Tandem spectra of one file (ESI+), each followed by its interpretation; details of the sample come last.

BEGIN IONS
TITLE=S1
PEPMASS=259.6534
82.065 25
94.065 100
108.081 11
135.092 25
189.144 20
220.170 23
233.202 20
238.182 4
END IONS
No confident formula. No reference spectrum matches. Elutes at 511 s.

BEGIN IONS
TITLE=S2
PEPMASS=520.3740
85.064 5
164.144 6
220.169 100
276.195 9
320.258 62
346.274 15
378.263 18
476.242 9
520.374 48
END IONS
By mass alone: 164.144 C11H18N+. Tentative formulas, best first: C29H50N3O5+, score 0.49. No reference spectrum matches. Elutes at 603 s.

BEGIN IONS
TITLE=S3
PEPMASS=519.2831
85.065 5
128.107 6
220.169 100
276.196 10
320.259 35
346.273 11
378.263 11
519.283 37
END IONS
Mass differences fit C2H8NO4P to 378.263. By mass alone: 128.107 C7H14NO+. No confident formula. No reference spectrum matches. Elutes at 604 s.

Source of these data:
Organism: Vibrio
Acquired on: impact II
Preparation in this study: Cultures on agar or in broth extracted with 2:2:1 MeOH:EtOAc:H2O, wet or lyophilized; LC-MS/MS on a Bruker impact II QTOF.
This injection: strain: Of5-H9; extract: Lyophilized; medium: agar
Title: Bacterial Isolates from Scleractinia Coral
